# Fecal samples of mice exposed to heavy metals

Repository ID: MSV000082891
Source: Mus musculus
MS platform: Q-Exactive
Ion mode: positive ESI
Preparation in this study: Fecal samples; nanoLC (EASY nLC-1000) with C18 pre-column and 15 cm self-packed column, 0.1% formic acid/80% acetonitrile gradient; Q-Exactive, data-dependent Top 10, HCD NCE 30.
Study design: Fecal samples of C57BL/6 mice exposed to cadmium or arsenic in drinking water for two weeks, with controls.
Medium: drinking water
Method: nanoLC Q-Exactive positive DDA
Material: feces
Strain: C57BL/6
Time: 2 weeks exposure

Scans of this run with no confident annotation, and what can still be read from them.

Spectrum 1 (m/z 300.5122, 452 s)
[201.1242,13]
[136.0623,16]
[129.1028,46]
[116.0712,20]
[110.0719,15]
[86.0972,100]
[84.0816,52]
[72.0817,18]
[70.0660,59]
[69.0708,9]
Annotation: Small ions: 86.0972 C5H12N+, 84.0816 C5H10N+, 72.0817 C4H10N+, 70.0660 C4H8N+, 69.0708 C5H9+.

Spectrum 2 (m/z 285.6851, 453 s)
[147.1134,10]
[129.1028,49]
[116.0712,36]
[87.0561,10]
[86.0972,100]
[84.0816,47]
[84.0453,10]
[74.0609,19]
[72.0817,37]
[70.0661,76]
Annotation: Small ions: 84.0816 C5H10N+, 84.0453 C4H6NO+, 74.0609 C3H8NO+, 72.0817 C4H10N+, 70.0661 C4H8N+.

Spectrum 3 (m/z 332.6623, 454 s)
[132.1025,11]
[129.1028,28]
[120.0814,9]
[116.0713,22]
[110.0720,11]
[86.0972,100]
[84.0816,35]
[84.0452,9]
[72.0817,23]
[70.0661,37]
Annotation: Small ions: 120.0814 C8H10N+, 116.0713 C5H10NO2+, 86.0972 C5H12N+, 84.0816 C5H10N+, 84.0452 C4H6NO+, 72.0817 C4H10N+, 70.0661 C4H8N+.

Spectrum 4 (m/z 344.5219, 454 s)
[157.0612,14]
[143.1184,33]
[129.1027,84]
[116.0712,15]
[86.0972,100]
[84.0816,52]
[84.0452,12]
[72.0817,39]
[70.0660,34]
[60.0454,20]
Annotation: Small ions: 116.0712 C5H10NO2+, 86.0972 C5H12N+, 84.0816 C5H10N+, 84.0452 C4H6NO+, 72.0817 C4H10N+, 70.0660 C4H8N+, 60.0454 C2H6NO+.

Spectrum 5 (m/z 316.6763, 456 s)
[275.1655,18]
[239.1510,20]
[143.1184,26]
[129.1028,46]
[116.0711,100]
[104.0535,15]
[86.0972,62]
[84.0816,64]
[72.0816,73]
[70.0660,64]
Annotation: Small ions: 116.0711 C5H10NO2+, 86.0972 C5H12N+, 84.0816 C5H10N+, 72.0816 C4H10N+, 70.0660 C4H8N+.

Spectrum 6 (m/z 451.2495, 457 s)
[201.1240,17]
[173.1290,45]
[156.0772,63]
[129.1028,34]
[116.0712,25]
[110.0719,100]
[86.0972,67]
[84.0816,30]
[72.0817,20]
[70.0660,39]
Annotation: Small ions: 156.0772 C6H10N3O2+, 116.0712 C5H10NO2+, 110.0719 C5H8N3+, 86.0972 C5H12N+, 84.0816 C5H10N+, 72.0817 C4H10N+, 70.0660 C4H8N+. Ranked ion formulas (unconfirmed): C21H35N6O3S+, score 0.10.

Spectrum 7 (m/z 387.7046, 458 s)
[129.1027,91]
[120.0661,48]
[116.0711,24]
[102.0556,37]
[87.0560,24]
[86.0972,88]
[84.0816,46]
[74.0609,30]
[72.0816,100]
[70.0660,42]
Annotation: Small ions: 120.0661 C4H10NO3+, 116.0711 C5H10NO2+, 102.0556 C4H8NO2+, 87.0560 C3H7N2O+, 86.0972 C5H12N+, 84.0816 C5H10N+, 74.0609 C3H8NO+, 72.0816 C4H10N+, 70.0660 C4H8N+.

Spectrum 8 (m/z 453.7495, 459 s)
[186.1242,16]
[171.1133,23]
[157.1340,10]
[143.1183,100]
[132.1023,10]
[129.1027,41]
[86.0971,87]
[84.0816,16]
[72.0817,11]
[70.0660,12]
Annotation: Small ions: 86.0971 C5H12N+, 84.0816 C5H10N+, 72.0817 C4H10N+, 70.0660 C4H8N+.

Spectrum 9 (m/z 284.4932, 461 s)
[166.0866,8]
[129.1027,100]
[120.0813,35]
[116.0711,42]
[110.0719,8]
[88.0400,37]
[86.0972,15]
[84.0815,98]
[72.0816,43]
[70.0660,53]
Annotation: Small ions: 84.0815 C5H10N+, 72.0816 C4H10N+, 70.0660 C4H8N+.

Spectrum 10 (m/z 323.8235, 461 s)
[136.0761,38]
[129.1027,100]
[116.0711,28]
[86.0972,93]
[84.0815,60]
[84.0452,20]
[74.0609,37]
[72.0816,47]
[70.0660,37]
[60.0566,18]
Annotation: Small ions: 116.0711 C5H10NO2+, 86.0972 C5H12N+, 84.0815 C5H10N+, 84.0452 C4H6NO+, 74.0609 C3H8NO+, 72.0816 C4H10N+, 70.0660 C4H8N+.

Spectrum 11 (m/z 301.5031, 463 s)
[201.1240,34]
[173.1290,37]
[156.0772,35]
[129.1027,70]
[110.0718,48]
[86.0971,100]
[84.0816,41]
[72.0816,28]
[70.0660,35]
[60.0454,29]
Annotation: Small ions: 86.0971 C5H12N+, 84.0816 C5H10N+, 72.0816 C4H10N+, 70.0660 C4H8N+, 60.0454 C2H6NO+.

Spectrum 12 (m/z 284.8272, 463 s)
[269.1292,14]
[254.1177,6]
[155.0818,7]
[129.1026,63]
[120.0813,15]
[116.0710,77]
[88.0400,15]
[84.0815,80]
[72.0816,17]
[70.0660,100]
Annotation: Small ions: 84.0815 C5H10N+, 72.0816 C4H10N+, 70.0660 C4H8N+.

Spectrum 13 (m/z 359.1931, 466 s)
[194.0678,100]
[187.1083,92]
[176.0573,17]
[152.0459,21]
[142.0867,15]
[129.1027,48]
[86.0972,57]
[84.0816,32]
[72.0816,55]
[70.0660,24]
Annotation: Small ions: 152.0459 C6H6N3O2+, 86.0972 C5H12N+, 84.0816 C5H10N+, 72.0816 C4H10N+, 70.0660 C4H8N+.

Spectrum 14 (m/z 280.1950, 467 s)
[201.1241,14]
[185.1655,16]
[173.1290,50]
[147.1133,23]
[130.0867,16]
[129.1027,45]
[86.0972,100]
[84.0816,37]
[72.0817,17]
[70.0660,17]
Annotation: Small ions: 86.0972 C5H12N+, 72.0817 C4H10N+, 70.0660 C4H8N+.

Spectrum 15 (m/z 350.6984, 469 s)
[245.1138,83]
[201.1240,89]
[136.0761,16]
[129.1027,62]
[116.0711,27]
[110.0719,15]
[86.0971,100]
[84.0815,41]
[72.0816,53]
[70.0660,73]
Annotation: Small ions: 116.0711 C5H10NO2+, 86.0971 C5H12N+, 84.0815 C5H10N+, 72.0816 C4H10N+, 70.0660 C4H8N+.

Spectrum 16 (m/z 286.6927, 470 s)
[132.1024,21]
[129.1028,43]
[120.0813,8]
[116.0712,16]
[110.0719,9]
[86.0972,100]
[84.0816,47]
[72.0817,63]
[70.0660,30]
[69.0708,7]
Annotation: Small ions: 86.0972 C5H12N+, 84.0816 C5H10N+, 72.0817 C4H10N+, 70.0660 C4H8N+, 69.0708 C5H9+.

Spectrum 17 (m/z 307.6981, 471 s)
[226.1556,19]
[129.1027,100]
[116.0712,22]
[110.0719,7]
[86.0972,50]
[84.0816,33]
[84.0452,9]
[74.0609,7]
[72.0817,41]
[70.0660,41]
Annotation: Small ions: 86.0972 C5H12N+, 84.0816 C5H10N+, 84.0452 C4H6NO+, 74.0609 C3H8NO+, 72.0817 C4H10N+, 70.0660 C4H8N+.

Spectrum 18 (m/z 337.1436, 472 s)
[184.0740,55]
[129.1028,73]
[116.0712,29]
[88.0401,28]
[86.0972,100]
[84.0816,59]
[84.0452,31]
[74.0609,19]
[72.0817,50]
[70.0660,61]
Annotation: Small ions: 116.0712 C5H10NO2+, 88.0401 C3H6NO2+, 86.0972 C5H12N+, 84.0816 C5H10N+, 84.0452 C4H6NO+, 74.0609 C3H8NO+, 72.0817 C4H10N+, 70.0660 C4H8N+. Ranked ion formulas (unconfirmed): C13H25N2O6S+, score 0.19.

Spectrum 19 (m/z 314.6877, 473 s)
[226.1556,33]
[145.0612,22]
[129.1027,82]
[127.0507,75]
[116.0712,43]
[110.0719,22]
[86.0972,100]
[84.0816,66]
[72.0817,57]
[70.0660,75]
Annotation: Small ions: 86.0972 C5H12N+, 84.0816 C5H10N+, 72.0817 C4H10N+, 70.0660 C4H8N+.

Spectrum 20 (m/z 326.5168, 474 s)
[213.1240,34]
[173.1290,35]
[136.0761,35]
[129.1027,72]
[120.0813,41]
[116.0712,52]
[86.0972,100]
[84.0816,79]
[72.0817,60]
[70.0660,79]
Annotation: Small ions: 120.0813 C8H10N+, 116.0712 C5H10NO2+, 86.0972 C5H12N+, 84.0816 C5H10N+, 72.0817 C4H10N+, 70.0660 C4H8N+.

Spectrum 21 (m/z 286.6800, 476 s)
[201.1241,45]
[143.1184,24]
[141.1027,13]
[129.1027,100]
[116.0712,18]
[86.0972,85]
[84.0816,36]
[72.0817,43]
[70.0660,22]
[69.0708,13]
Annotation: Small ions: 86.0972 C5H12N+, 84.0816 C5H10N+, 72.0817 C4H10N+, 70.0660 C4H8N+, 69.0708 C5H9+.

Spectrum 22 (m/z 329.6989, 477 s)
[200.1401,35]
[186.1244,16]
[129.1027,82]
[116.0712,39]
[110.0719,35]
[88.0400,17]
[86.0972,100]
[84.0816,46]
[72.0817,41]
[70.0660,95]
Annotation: Small ions: 116.0712 C5H10NO2+, 110.0719 C5H8N3+, 88.0400 C3H6NO2+, 86.0972 C5H12N+, 84.0816 C5H10N+, 72.0817 C4H10N+, 70.0660 C4H8N+.

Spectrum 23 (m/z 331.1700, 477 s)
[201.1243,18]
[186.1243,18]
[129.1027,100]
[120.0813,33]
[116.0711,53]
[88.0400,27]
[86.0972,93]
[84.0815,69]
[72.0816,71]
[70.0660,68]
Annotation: Small ions: 120.0813 C8H10N+, 116.0711 C5H10NO2+, 88.0400 C3H6NO2+, 86.0972 C5H12N+, 84.0815 C5H10N+, 72.0816 C4H10N+, 70.0660 C4H8N+.

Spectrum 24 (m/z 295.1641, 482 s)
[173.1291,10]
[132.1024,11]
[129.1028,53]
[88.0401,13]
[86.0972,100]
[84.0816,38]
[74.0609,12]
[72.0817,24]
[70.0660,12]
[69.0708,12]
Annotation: Small ions: 88.0401 C3H6NO2+, 86.0972 C5H12N+, 84.0816 C5H10N+, 74.0609 C3H8NO+, 72.0817 C4H10N+, 70.0660 C4H8N+, 69.0708 C5H9+.

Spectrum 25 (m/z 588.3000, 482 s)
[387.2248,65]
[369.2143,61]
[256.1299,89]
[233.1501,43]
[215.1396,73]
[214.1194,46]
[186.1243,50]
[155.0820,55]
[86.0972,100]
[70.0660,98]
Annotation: C24H42N7O10+; most likely C24H41N7O10 as [M+H]+. No structure assigned. A better scan would help confirm this.
Annotated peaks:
m/z 70.0660 C4H8N+
m/z 86.0972 C5H12N+
m/z 155.0820 C7H11N2O2+
m/z 186.1243 C8H16N3O2+
m/z 214.1194 C9H16N3O3+
m/z 215.1396 C10H19N2O3+
m/z 233.1501 C10H21N2O4+
m/z 256.1299 C11H18N3O4+

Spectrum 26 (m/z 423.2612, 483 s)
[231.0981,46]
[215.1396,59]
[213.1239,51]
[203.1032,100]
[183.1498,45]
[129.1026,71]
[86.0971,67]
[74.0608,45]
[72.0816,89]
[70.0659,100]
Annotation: Tentatively CC(C)CC(NC(=O)C1CCCN1C(=O)C1CCCN1)C(=O)N1CCCC1C(=O)O or a related isomer (C21H34N4O5, [M+H]+). Class: Polypeptides.
Annotated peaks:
m/z 70.0659 C4H8N+
m/z 72.0816 C4H10N+
m/z 74.0608 C3H8NO+
m/z 86.0971 C5H12N+
m/z 129.1026 C6H13N2O+
m/z 183.1498 C10H19N2O+
m/z 203.1032 C8H15N2O4+
m/z 213.1239 C10H17N2O3+
m/z 215.1396 C10H19N2O3+
m/z 231.0981 C9H15N2O5+

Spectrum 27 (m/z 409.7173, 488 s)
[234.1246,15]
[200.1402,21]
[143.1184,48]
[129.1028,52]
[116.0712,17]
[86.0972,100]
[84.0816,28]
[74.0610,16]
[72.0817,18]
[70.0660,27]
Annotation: Small ions: 116.0712 C5H10NO2+, 86.0972 C5H12N+, 84.0816 C5H10N+, 74.0610 C3H8NO+, 72.0817 C4H10N+, 70.0660 C4H8N+.

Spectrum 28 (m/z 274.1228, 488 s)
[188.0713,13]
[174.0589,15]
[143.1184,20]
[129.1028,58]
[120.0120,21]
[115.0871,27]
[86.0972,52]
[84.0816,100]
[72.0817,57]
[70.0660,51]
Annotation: Ranked ion formulas (unconfirmed): C11H20N3O3S+, score 0.65. Top candidate: [M+H]+ of C11H19N3O3S. If C11H20N3O3S+: fragment formulas: 174.0589 C7H12NO2S+, 143.1184 C7H15N2O+, 129.1028 C6H13N2O+, 120.0120 C3H6NO2S+, 115.0871 C5H11N2O+, 86.0972 C5H12N+, 84.0816 C5H10N+, 72.0817 C4H10N+, 70.0660 C4H8N+.

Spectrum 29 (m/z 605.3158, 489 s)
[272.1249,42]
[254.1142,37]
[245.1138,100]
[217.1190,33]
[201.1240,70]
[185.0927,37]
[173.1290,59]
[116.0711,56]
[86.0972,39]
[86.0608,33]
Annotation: Small ions: 116.0711 C5H10NO2+, 86.0972 C5H12N+, 86.0608 C4H8NO+.

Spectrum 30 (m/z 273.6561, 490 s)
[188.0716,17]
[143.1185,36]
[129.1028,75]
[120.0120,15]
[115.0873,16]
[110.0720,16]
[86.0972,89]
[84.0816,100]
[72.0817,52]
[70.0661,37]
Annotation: Small ions: 72.0817 C4H10N+, 70.0661 C4H8N+.

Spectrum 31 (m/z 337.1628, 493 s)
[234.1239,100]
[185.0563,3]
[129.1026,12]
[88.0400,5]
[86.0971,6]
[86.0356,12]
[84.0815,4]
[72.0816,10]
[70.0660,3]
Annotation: Reads as metal adduct ion.

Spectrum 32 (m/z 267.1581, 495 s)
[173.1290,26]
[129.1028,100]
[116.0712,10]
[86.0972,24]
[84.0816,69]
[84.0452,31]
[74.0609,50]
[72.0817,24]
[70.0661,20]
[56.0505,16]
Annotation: Small ions: 116.0712 C5H10NO2+, 86.0972 C5H12N+, 84.0816 C5H10N+, 74.0609 C3H8NO+, 72.0817 C4H10N+, 70.0661 C4H8N+, 56.0505 C3H6N+.

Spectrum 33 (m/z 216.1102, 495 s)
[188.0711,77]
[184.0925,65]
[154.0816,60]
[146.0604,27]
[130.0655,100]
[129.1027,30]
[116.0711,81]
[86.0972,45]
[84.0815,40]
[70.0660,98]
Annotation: Small ions: 86.0972 C5H12N+, 84.0815 C5H10N+, 70.0660 C4H8N+.

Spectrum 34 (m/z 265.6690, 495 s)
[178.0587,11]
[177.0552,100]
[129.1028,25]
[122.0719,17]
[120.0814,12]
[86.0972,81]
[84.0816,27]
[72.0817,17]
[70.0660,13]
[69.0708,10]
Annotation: Unknown.
